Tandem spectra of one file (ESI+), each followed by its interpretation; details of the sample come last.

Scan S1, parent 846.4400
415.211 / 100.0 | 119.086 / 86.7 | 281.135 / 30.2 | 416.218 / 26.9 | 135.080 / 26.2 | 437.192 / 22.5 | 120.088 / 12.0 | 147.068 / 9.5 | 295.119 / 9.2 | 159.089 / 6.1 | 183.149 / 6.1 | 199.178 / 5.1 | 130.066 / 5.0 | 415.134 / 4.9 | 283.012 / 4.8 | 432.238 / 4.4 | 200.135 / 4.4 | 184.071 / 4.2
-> Fragments with one fitting formula: 130.066 C9H8N+, 119.086 C9H11+. No formula scored well. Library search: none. RT 6.0 min.

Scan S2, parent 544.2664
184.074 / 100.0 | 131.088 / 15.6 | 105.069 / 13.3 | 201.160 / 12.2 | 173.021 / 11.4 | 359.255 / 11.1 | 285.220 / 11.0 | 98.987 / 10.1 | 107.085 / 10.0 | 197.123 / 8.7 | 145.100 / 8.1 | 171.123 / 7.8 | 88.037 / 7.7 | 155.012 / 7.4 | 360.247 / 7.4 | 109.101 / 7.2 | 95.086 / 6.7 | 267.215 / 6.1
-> Probably LPS 20:5, C26H42NO9P, as [M+H]+. Confidence 0.76. RT 6.1 min.
Peak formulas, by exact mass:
  359.255 = C23H35O3+
  285.220 = C20H29O+
  173.021 = C3H10O6P+
  145.100 = C11H13+
  109.101 = C8H13+
  107.085 = C8H11+
  105.069 = C8H9+
  95.086 = C7H11+

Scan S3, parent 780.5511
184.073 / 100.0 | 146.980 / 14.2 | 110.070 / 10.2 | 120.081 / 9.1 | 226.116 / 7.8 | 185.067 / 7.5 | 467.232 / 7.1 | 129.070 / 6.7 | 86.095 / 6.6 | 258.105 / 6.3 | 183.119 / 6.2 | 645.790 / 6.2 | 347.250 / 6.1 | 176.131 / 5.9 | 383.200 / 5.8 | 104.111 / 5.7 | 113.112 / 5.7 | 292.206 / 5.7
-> C44H79NO8P+; most likely C44H78NO8P as [M+H]+. No structure assigned. Class: Glycerophospholipids. Confidence 0.76. RT 6.2 min.
Peak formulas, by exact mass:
  292.206 = C21H26N+
  129.070 = C10H9+
  120.081 = C8H10N+
  86.095 = C5H12N+

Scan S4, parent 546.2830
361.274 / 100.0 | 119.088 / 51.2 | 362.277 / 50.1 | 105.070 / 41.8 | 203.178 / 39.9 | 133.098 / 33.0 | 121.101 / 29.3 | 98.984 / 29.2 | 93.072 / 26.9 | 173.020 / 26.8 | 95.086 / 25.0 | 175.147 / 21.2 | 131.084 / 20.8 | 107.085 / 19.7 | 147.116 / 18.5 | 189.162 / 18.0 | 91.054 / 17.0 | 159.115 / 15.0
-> Probably LPS 20:4, C26H44NO9P, as [M+H]+. Confidence 0.88. RT 6.3 min.
Peak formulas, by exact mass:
  361.274 = C23H37O3+
  203.178 = C15H23+
  189.162 = C14H21+
  175.147 = C13H19+
  173.020 = C3H10O6P+
  147.116 = C11H15+
  121.101 = C9H13+
  107.085 = C8H11+
  105.070 = C8H9+
  98.984 = H4O4P+
  95.086 = C7H11+
  91.054 = C7H7+

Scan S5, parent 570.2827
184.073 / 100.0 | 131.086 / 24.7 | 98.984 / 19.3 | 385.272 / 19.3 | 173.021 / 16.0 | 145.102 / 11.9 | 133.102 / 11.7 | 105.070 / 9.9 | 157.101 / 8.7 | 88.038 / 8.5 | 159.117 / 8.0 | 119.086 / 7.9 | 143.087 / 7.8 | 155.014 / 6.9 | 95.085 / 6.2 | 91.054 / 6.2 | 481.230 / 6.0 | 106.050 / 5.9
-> Probably LPS 22:6, C28H44NO9P, as [M+H]+. This scan alone may not settle the call. Confidence 0.76. RT 6.4 min.
Peak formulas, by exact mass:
  173.021 = C3H10O6P+
  159.117 = C12H15+
  157.101 = C12H13+
  145.102 = C11H13+
  133.102 = C10H13+
  131.086 = C10H11+
  119.086 = C9H11+
  106.050 = C3H8NO3+
  105.070 = C8H9+
  98.984 = H4O4P+
  95.085 = C7H11+
  91.054 = C7H7+
  88.038 = C3H6NO2+

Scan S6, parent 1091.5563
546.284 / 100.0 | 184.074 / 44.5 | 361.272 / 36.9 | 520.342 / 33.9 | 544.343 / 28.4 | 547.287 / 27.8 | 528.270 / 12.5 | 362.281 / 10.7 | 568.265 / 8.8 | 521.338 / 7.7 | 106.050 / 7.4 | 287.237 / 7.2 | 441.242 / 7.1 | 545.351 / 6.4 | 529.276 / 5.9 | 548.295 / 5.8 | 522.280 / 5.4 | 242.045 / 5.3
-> Ion formula probably C52H89N2O18P2+. Another ion of the same compound would help confirm this. Some main peaks are unassigned, so the spectrum may be mixed. RT 6.4 min.

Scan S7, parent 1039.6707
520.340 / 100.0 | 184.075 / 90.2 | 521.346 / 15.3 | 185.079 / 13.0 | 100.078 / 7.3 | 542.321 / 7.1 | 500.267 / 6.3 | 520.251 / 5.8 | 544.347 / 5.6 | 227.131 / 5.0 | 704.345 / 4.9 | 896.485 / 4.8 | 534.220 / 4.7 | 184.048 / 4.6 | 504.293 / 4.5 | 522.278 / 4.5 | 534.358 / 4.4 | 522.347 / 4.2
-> Ion formula probably C52H101N2O14P2+. Some main peaks are unassigned, so the spectrum may be mixed. RT 6.4 min.

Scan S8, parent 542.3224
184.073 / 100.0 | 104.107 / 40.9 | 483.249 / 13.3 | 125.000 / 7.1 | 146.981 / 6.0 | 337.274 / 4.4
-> Probably LPC 20:5, C28H48NO7P, as [M+H]+. Confidence 0.82. RT 6.4 min.
Peak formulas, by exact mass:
  483.249 = C25H40O7P+
  337.274 = C21H37O3+
  125.000 = C2H6O4P+
  104.107 = C5H14NO+

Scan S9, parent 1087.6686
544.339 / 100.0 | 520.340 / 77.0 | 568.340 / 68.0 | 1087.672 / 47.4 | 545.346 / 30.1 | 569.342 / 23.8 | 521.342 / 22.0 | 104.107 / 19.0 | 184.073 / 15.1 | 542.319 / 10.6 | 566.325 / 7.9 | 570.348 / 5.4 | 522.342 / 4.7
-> Ion formula probably C56H101N2O14P2+. Another ion of the same compound would help confirm this. Some main peaks are unassigned, so the spectrum may be mixed. RT 6.5 min.

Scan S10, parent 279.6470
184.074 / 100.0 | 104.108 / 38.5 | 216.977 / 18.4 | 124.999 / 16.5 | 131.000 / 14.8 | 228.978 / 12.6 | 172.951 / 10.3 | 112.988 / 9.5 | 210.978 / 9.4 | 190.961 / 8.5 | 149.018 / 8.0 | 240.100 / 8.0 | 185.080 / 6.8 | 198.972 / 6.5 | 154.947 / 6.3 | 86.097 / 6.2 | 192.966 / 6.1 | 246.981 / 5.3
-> No formula scored well. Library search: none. RT 6.5 min.

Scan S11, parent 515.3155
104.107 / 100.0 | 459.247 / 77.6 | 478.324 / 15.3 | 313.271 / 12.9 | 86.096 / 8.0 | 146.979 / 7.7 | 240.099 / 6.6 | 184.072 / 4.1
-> Fragments with one fitting formula: 104.107 C5H14NO+, 86.096 C5H12N+. Possible markers: 104.107 (choline). Formula candidates: C26H47N2O6S+ (64% of fragment height). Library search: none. RT 6.7 min.

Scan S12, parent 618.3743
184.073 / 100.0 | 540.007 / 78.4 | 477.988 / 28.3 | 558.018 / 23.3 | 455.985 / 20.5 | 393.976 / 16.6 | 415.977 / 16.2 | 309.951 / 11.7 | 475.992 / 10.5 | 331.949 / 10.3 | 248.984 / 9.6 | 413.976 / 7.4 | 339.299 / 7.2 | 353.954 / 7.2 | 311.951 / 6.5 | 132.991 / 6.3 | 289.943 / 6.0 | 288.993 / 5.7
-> Ion formula probably C31H57NO9P+. Some main peaks are unassigned, so the spectrum may be mixed. RT 6.8 min.

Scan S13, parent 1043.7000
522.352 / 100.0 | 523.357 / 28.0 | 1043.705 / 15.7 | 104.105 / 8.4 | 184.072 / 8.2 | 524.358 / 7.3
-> The ion is C52H105N2O14P2+. Some main peaks are unassigned, so the spectrum may be mixed. RT 6.8 min.

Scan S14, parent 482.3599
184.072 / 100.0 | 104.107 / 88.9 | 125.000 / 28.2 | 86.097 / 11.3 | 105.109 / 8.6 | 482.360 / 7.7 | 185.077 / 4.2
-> Probably LPC O-16:0, C24H52NO6P, as [M+H]+. Confidence 0.90. RT 6.9 min.
Peak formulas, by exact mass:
  482.360 = precursor
  125.000 = C2H6O4P+
  104.107 = C5H14NO+
  86.097 = C5H12N+

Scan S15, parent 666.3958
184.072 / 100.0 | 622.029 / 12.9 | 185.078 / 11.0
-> A weak lead: PC 24:2;O3, C32H60NO11P, [M+H]+. This scan alone may not settle the call. Confidence 0.56. RT 6.9 min.

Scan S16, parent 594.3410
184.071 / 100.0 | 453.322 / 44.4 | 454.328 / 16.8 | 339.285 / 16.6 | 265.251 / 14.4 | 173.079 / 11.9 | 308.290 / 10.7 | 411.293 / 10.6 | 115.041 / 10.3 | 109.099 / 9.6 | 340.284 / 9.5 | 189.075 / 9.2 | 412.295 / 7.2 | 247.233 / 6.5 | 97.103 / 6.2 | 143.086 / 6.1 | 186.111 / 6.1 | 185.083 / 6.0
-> Ion formula probably C28H53NO10P+. Class: Glycerophospholipids. Confidence 0.78. RT 6.9 min.
Peak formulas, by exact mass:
  453.322 = C26H45O6+
  412.295 = C23H43NO3P+
  340.284 = C20H38NO3+
  265.251 = C18H33O+
  189.075 = C8H13O5+
  186.111 = C9H16NO3+
  173.079 = C8H13O4+
  143.086 = C11H11+

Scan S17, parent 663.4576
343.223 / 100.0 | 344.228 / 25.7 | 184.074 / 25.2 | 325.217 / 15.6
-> Ion formula probably C40H64NaO6+. This scan alone may not settle the call. Confidence 0.89. RT 7.0 min.
Peak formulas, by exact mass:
  325.217 = C22H29O2+

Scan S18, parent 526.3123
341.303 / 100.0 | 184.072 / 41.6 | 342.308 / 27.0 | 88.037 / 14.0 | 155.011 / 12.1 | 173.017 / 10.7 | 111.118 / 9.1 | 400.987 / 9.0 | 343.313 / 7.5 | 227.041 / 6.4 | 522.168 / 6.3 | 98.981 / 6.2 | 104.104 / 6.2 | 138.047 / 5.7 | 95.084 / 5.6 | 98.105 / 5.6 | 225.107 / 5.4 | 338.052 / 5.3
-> A weak lead: LPS 18:0, C24H48NO9P, [M+H]+. Confidence 0.55. RT 7.2 min.
Peak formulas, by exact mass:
  341.303 = C21H41O3+
  155.011 = C3H8O5P+
  111.118 = C8H15+

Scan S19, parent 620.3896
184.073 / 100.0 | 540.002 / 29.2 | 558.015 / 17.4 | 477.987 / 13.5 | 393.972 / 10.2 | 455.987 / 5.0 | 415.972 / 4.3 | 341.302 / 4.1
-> Ion formula probably C31H59NO9P+. RT 7.3 min.
Peak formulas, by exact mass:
  341.302 = C21H41O3+

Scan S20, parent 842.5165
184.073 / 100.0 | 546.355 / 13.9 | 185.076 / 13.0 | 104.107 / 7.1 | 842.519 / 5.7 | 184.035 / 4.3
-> Ion formula probably C44H77NO12P+. Confidence 0.58. RT 7.4 min.
Peak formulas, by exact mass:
  842.519 = precursor
  546.355 = C28H53NO7P+
  104.107 = C5H14NO+
Candidates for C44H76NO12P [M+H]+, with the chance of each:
  CCCCCC(O)C=CC1C(O)CC(O)C1CC=CCC(=O)OCC(COP(=O)([O-])OCC[N+](C)(C)C)OC(=O)CCCCCCCCc1oc(CCC)c(C)c1C 0.13
  CCCCCC(O)C=CC1C(O)CC(O)C1CC=CCC(=O)OC(COC(=O)CCCCCCCCc1oc(CCC)c(C)c1C)COP(=O)([O-])OCC[N+](C)(C)C 0.11
  none of these 0.76

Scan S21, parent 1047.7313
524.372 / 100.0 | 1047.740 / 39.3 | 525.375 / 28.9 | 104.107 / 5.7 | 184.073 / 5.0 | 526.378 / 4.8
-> The ion is C52H109N2O14P2+. Some main peaks are unassigned, so the spectrum may be mixed. RT 7.4 min.

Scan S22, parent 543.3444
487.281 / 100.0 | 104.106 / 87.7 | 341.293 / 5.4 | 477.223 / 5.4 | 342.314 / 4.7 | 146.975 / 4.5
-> Neutral losses: C4H8 to 487.281. Fragments with one fitting formula: 104.106 C5H14NO+. Possible markers: 104.106 (choline). Formula candidates: C28H51N2O6S+ (79% of fragment height). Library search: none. RT 7.4 min.

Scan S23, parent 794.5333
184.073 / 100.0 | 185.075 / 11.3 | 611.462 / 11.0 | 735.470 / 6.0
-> Probably PC 36:6;O, C44H76NO9P, as [M+H]+. Confidence 0.81. RT 8.7 min.

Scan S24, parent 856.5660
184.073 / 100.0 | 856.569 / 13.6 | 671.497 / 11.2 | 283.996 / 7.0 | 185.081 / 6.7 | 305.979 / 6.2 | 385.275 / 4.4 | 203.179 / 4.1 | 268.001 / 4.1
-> Ion formula probably C46H83NO11P+. Confidence 0.64. RT 9.1 min.
Peak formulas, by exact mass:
  856.569 = precursor
  283.996 = C10H7NO7P+
  268.001 = C10H7NO6P+
  203.179 = C15H23+
  185.081 = C9H13O4+

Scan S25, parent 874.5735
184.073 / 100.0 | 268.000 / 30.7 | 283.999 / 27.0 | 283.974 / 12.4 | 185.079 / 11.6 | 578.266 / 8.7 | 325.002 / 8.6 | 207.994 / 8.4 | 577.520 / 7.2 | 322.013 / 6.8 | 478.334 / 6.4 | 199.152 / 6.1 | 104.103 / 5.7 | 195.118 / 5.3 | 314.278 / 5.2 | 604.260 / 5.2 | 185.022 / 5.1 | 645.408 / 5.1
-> Ion formula probably C46H85NO12P+. This scan alone may not settle the call. Confidence 0.57. RT 9.2 min.
Peak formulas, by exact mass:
  645.408 = C34H62O9P+
  578.266 = C26H45NO11P+
  577.520 = C37H69O4+
  283.999 = C3H11NO12P+
  268.000 = C10H7NO6P+
  195.118 = C15H15+

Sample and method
Source: Mus musculus
Instrument: maXis
Study design: Blood samples from antibiotic-treated mice were profiled by mass spectrometry.
Sample: method: maXis qTOF; material: blood
Dataset: Antibiotic Mice blood 2.11.19
Keywords: antibiotics
Accession: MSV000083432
